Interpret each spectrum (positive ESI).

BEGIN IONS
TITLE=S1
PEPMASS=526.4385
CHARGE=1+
89.0568 10
133.0879 28
134.0847 3
177.1139 19
181.0828 33
192.1123 11
321.0790 7
327.2009 75 C14H31O8+
328.2061 7
449.2784 9
509.4079 9
510.4091 19
526.4307 100 C27H60NO8+ precursor
END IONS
Ion formula probably C27H60NO8+. A better scan would help confirm this. tR 9.9 min.

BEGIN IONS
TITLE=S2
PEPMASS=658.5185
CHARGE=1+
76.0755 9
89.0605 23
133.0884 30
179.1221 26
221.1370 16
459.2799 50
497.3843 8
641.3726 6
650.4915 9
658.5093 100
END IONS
Small ions: 89.0605 C4H9O2+, 76.0755 C3H10NO+. Formula: undetermined. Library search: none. tR 10.1 min.

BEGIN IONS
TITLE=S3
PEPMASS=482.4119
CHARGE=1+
69.0724 20
89.0603 21
133.0836 54
135.0435 14 C8H7O2+
193.0840 10
273.7294 7
283.1739 100 C12H27O7+
283.2621 24
284.1733 8
409.1776 7
455.2967 7
465.3771 16 C25H53O7+
END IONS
Ion formula probably C25H56NO7+. A better scan would help confirm this. tR 10.2 min.
Candidates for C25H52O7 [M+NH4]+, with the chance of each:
  CCCCCCCCCCCCCOCCOCCOCCOCCOCCOCCO: 17%
  CCCCCCCCCCCC(C)OCCOCCOCCOCCOCCOCCO (in silico): 4%
  none of these: 79%

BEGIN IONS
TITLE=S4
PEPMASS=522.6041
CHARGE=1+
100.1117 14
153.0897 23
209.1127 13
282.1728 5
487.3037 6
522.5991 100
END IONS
Ion formula probably C36H76N+. A better scan would help confirm this. tR 10.4 min.

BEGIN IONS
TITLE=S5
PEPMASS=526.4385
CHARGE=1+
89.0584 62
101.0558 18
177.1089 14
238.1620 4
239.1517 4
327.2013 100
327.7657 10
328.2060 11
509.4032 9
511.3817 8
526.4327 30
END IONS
Ion formula probably C27H60NO8+. A better scan would help confirm this. tR 10.7 min.

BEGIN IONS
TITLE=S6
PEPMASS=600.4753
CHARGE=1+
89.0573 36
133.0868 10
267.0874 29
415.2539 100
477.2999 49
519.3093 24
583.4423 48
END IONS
Neutral losses: NH3 to 583.4423. Small ions: 133.0868 C6H13O3+. Formula: undetermined. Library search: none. tR 10.8 min.

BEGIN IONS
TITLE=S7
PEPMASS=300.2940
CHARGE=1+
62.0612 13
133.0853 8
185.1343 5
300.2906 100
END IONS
Ion formula probably C18H38NO2+. A better scan would help confirm this. tR 10.9 min.

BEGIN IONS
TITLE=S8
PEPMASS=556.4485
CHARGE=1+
61.0293 13 C2H5O2+
89.0577 12
97.0659 11
113.0591 22 C6H9O2+
115.0774 35
133.0855 20 C6H13O3+
183.1012 23 C10H15O3+
201.1098 62
239.1504 10 C13H21NO3+•
272.1229 7
284.1756 4
353.2126 15
371.2268 100 C16H35O9+
372.2291 21
409.3354 4
441.3573 4 C26H49O5+
447.2505 10
538.4279 12 C28H60NO8+
END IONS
Tentatively Octaethylene glycol monododecyl ether, CCCCCCCCCCCCOCCOCCOCCOCCOCCOCCOCCOCCO or a related isomer (C28H58O9, [M+NH4]+). tR 10.9 min.
Candidates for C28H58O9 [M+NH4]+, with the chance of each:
  Octaethylene glycol monododecyl ether, CCCCCCCCCCCCOCCOCCOCCOCCOCCOCCOCCOCCO: 51%
  none of these: 49%

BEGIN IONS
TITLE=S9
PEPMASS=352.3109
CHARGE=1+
71.0854 30 C5H11+
85.1006 4
89.0596 73
91.0526 4
107.0717 4
133.0851 34
151.0948 16
177.1114 20
195.1225 100 C8H19O5+
334.2815 6
335.2780 14 C18H39O5+
336.2837 8
END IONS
Likely formula C18H38O5 ([M+NH4]+, ion C18H42NO5+). A better scan would help confirm this. tR 11.0 min.
Candidates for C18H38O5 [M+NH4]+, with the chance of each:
  2-[2-[2-(2-decan-2-yloxyethoxy)ethoxy]ethoxy]ethanol, CCCCCCCCC(C)OCCOCCOCCOCCO: 17%
  2-[2-[2-(2-decoxyethoxy)ethoxy]ethoxy]ethanol, CCCCCCCCCCOCCOCCOCCOCCO: 7%
  2-[2-[2-(2-decan-3-yloxyethoxy)ethoxy]ethoxy]ethanol, CCCCCCCC(CC)OCCOCCOCCOCCO: 3%
  2-[2-[2-(2-decan-5-yloxyethoxy)ethoxy]ethoxy]ethanol, CCCCCC(CCCC)OCCOCCOCCOCCO: 3%
  none of these: 70%

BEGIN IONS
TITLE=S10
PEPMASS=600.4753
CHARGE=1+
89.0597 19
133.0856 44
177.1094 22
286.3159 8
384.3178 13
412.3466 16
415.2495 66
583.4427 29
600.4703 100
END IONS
Ion formula probably C30H66NO10+. A better scan would help confirm this. tR 11.3 min.

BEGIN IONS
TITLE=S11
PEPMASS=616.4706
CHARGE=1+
89.0595 14 C4H9O2+
133.0876 14
273.2498 2
299.3486 11
314.2700 4 C18H36NO3+
327.1992 3 C14H31O8+
352.7805 3
416.2538 6
453.4241 3
459.2824 6 C20H43O11+
599.4388 22 C30H63O11+
600.4348 16 C29H62NO11+
616.4647 100 C30H66NO11+ precursor
END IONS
Ion formula probably C30H66NO11+. A better scan would help confirm this. tR 11.3 min.

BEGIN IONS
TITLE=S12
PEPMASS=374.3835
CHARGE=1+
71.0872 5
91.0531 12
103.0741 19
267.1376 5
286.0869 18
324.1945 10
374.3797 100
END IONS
Ion formula probably C26H48N+. A better scan would help confirm this. tR 11.8 min.

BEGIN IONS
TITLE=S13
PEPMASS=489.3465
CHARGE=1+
149.0948 38 C10H13O+
165.0546 100 C9H9O3+
322.2070 20
433.3251 37
453.2255 51
473.4003 13
END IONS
Ion formula probably C24H50NaO8+. Another ion of the same compound would help confirm this. tR 11.9 min.

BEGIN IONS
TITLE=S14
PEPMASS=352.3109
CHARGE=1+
71.0861 27 C5H11+
85.1027 11
89.0603 63
133.0863 56
133.1550 4
151.0976 19
177.1097 17
195.1219 100 C8H19O5+
196.1225 17
294.2425 10
334.2373 4
335.2796 41 C18H39O5+
END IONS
Likely formula C18H38O5 ([M+NH4]+, ion C18H42NO5+). Class: Organooxygen compounds. A better scan would help confirm this. tR 12.2 min.
Candidates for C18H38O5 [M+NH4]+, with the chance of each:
  2-[2-[2-(2-decan-2-yloxyethoxy)ethoxy]ethoxy]ethanol, CCCCCCCCC(C)OCCOCCOCCOCCO: 19%
  2-[2-[2-(2-decoxyethoxy)ethoxy]ethoxy]ethanol, CCCCCCCCCCOCCOCCOCCOCCO: 7%
  2-[2-[2-(2-decan-3-yloxyethoxy)ethoxy]ethoxy]ethanol, CCCCCCCC(CC)OCCOCCOCCOCCO: 3%
  2-[2-[2-(2-decan-5-yloxyethoxy)ethoxy]ethoxy]ethanol, CCCCCC(CCCC)OCCOCCOCCOCCO: 3%
  none of these: 68%

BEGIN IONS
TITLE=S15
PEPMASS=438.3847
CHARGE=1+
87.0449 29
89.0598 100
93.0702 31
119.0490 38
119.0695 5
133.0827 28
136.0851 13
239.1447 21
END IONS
Small ions: 93.0702 C7H9+, 89.0598 C4H9O2+, 87.0449 C4H7O2+. Formula: undetermined. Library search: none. tR 12.3 min.

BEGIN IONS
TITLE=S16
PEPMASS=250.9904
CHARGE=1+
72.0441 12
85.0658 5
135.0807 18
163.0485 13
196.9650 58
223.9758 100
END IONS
Likely inorganic or metal-containing ion. tR 12.4 min.

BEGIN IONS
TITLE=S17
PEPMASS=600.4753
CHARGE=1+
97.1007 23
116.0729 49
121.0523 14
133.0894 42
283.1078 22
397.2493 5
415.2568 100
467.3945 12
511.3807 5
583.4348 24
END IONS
Ion formula probably C30H66NO10+. A better scan would help confirm this. tR 12.5 min.

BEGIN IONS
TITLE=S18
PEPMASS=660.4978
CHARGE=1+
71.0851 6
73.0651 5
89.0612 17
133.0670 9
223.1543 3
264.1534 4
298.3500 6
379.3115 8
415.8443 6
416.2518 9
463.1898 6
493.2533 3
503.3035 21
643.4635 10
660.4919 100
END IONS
Ion formula probably C32H70NO12+. A better scan would help confirm this. tR 12.6 min.

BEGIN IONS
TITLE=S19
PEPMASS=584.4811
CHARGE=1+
73.0652 30 C4H9O+
89.0604 54 C4H9O2+
117.0534 15
125.0587 5 C7H9O2+
133.0860 100 C6H13O3+
140.0533 14
183.1002 24 C10H15O3+
250.1578 14
END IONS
Likely formula C30H62O9 ([M+NH4]+, ion C30H66NO9+). A better scan would help confirm this. tR 12.7 min.
Candidates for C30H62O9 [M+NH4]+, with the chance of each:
  CCCCCCCCCCCCCCOCCOCCOCCOCCOCCOCCOCCOCCO: 48%
  none of these: 52%

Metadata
Instrument: 6560 Q-TOF LC/MS
Preparation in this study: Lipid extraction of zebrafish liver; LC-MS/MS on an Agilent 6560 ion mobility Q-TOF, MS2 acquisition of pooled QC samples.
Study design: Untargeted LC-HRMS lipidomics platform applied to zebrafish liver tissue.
Sample metadata: run type: pooled QC
Dataset: Lipidomics of zebrafish liver tissues
MassIVE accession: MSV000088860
